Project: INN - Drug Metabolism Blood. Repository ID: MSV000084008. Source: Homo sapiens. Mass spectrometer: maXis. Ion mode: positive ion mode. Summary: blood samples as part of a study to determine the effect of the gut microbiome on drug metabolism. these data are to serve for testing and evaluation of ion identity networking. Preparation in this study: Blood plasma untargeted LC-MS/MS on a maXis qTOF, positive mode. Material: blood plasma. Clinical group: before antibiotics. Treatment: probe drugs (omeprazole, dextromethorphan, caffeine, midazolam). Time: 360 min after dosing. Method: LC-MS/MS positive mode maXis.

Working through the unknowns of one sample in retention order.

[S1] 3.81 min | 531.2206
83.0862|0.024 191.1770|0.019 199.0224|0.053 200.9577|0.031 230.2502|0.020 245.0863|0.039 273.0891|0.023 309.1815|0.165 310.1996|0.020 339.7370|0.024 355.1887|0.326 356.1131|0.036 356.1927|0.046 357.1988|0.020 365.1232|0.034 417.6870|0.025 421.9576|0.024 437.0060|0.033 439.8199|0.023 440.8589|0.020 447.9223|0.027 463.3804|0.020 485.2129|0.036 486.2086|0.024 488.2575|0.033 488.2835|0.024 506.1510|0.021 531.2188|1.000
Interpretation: Tentative composition C26H36NaO10+. Estimated probability 0.79.
Annotated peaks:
- 531.2188 C26H36NaO10+ (precursor)
- 485.2129 C25H34NaO8+ (CH2O2 lost)
- 355.1887 C20H28NaO4+ (C6H8O6 lost)
- 245.0863 C7H17O9+
- 83.0862 C6H11+

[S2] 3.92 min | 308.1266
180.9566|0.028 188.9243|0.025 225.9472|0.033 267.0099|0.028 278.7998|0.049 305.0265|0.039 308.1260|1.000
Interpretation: Composition C17H19NNaO3+; not identified further. This ion alone may not settle the call.

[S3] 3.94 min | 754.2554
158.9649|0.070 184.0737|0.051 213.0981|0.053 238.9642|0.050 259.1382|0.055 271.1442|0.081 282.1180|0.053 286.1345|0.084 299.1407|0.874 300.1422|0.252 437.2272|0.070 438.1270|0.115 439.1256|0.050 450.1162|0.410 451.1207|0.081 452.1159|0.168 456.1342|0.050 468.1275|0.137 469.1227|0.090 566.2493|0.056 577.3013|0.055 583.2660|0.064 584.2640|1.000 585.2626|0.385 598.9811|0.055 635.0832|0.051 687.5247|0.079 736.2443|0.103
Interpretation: Mass differences fit H2O to 736.2443. Formula candidates: C34H44NO18+ 0.65; C41H40NO13+ 0.32. Top candidate: [M+H]+ of C34H43NO18. Assuming C34H44NO18+: peaks explained: 736.2443 C34H42NO17+, 585.2626 C32H41O10+, 469.1227 C17H25O15+, 468.1275 C24H22NO9+, 452.1159 C20H22NO11+, 438.1270 C16H24NO13+, 299.1407 C22H19O+, 282.1180 C10H20NO8+, 238.9642 C5H3O11+, 213.0981 C7H17O7+.

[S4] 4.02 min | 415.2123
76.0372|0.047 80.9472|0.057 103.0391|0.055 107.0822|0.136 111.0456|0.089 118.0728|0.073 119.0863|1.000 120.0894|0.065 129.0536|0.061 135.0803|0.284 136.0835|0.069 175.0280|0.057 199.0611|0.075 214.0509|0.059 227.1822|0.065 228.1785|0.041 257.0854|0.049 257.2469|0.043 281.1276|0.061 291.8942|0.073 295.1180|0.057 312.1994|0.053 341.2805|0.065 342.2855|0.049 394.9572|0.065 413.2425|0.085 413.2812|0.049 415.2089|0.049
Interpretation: [M+Na]+ of C22H32O6; a weak lead is CC(=O)OCC(=CC(=O)O)CCC1C(C=O)=CC(O)C2C(C)(C)CCCC12C or something close to it. Estimated probability 0.59.
Chance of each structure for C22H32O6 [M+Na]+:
- CC(=O)OCC(=CC(=O)O)CCC1C(C=O)=CC(O)C2C(C)(C)CCCC12C 47%
- none of these 53%
Annotated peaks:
- 415.2089 C22H32NaO6+ (precursor)
- 199.0611 C9H11O5+
- 135.0803 C9H11O+
- 119.0863 C9H11+
- 111.0456 C6H7O2+
- 103.0391 C4H7O3+

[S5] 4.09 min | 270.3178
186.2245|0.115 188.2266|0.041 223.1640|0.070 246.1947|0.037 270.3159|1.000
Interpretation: Tentative composition C18H40N+.

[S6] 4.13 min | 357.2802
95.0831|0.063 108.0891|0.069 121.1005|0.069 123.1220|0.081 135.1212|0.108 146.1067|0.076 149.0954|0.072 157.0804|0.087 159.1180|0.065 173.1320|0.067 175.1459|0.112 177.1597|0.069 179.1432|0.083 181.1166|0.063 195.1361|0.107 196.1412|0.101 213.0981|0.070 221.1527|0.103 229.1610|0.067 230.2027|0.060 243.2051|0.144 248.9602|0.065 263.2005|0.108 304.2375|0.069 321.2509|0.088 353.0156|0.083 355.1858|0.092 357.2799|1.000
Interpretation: Tentative composition C24H37O2+.

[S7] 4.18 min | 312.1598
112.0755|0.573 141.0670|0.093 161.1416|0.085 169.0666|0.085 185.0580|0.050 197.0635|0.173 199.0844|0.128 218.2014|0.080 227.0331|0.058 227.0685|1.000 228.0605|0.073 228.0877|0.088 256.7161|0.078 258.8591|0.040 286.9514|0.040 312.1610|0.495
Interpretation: Tentative composition C19H22NO3+. Estimated probability 0.76.
Chance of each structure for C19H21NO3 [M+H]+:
- Piperettine, O=C(C=CC=CC=Cc1ccc2c(c1)OCO2)N1CCCCC1 39%
- none of these 61%
Annotated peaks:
- 312.1610 C19H22NO3+ (precursor)
- 227.0685 C14H11O3+ (C5H11N lost)
- 185.0580 C12H9O2+ (C7H13NO lost)
- 169.0666 C12H9O+ (C7H13NO2 lost)
- 112.0755 C6H10NO+

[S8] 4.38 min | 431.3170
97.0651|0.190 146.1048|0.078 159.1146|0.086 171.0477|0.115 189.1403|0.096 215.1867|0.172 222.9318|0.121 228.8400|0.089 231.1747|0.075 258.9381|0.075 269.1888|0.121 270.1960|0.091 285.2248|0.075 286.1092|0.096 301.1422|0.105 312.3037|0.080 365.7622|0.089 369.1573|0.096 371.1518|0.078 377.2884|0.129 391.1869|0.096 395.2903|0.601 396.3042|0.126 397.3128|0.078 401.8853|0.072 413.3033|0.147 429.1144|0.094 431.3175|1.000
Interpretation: Tentative composition C27H43O4+.

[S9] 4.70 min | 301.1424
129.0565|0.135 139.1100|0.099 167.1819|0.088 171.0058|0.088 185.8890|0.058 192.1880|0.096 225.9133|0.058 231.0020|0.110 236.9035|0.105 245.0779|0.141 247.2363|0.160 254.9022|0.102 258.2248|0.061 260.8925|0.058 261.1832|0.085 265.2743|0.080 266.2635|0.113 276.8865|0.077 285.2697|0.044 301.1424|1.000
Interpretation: Tentative composition C16H22NaO4+. A better scan would help confirm this.

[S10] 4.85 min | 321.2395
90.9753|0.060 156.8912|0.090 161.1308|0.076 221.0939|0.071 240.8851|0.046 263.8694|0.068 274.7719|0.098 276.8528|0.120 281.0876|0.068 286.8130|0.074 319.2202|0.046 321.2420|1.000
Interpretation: Tentative composition C20H33O3+. A better scan would help confirm this.

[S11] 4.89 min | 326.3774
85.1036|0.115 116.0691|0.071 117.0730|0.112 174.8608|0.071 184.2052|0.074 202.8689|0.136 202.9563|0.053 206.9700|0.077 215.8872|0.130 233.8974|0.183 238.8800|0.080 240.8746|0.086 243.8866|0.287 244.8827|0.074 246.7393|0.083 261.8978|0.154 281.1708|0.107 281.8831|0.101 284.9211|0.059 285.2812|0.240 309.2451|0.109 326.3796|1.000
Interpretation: Tentative composition C22H48N+. A better scan would help confirm this. Some main peaks are unassigned, so the spectrum may be mixed.

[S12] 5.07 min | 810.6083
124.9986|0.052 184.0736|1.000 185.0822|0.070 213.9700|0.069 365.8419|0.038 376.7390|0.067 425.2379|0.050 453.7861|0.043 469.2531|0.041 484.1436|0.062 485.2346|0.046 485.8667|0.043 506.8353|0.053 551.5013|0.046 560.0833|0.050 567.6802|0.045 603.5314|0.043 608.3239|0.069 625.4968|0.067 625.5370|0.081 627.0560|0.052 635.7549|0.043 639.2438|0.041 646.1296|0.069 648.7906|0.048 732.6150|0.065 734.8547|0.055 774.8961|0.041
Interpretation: Ion C46H85NO8P+, likely [M+H]+ of C46H84NO8P; structure open. Estimated probability 0.76.
Annotated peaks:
- 485.2346 C24H38O8P+
- 185.0822 C9H13O4+
- 124.9986 C2H6O4P+

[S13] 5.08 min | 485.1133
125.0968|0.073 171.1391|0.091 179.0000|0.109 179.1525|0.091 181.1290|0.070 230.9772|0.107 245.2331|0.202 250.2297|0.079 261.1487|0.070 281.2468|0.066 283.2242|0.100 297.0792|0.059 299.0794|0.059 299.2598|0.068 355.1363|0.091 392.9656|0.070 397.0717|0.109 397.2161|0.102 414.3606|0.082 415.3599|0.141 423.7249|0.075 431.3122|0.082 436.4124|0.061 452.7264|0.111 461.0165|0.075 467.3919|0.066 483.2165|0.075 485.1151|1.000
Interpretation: Tentative composition C23H21F3N2NaO3S+. This ion alone may not settle the call.

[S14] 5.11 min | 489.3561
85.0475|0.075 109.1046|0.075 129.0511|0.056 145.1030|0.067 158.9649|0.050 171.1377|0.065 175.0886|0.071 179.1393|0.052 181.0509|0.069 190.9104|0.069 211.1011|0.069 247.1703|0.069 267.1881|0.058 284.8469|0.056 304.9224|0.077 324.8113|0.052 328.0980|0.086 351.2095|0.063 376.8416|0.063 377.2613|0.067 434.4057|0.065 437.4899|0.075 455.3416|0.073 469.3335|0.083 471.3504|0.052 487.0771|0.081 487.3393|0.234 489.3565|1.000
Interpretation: Composition C30H49O5+; not identified further. A better scan would help confirm this.

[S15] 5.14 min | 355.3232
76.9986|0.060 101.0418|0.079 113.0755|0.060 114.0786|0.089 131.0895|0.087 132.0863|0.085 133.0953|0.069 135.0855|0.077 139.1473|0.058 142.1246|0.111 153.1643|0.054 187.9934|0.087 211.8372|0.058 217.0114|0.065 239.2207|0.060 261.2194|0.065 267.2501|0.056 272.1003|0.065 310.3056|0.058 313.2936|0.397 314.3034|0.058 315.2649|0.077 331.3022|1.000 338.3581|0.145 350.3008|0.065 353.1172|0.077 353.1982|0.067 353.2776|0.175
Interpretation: By mass alone: 153.1643 C11H21+, 139.1473 C10H19+, 133.0953 C5H13N2O2+.

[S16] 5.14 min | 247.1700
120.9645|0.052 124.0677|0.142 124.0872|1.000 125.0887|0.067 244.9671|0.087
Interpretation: Tentative composition C12H19N6+. A better scan would help confirm this. Estimated probability 0.80.
Annotated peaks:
- 124.0872 C6H10N3+ (C6H9N3 lost)

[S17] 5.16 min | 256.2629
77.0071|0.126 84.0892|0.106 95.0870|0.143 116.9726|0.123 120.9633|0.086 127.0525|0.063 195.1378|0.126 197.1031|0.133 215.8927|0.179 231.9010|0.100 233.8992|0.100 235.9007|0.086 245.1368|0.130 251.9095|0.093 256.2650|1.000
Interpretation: Tentative composition C16H34NO+. A better scan would help confirm this.

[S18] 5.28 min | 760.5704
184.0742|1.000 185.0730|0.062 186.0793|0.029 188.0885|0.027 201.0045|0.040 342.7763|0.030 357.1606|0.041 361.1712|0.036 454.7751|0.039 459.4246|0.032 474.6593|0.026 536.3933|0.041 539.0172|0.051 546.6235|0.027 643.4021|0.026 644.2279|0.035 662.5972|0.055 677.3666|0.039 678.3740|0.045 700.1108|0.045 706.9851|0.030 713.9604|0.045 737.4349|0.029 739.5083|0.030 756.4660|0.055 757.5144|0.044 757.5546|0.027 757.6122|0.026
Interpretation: Tentatively the lipid PC 34:2 (C42H80NO8P, [M+H]+). The selected precursor is its M+2 isotope peak. Estimated probability 0.67.

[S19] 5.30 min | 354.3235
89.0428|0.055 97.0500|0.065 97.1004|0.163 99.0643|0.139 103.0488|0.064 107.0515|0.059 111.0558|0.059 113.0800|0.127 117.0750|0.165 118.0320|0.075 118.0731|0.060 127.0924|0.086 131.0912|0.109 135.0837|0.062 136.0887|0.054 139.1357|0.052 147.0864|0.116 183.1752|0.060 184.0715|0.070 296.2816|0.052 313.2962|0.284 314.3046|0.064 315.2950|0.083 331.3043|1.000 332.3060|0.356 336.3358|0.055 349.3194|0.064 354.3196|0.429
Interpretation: By mass alone: 103.0488 C3H7N2O2+, 97.1004 C7H13+.
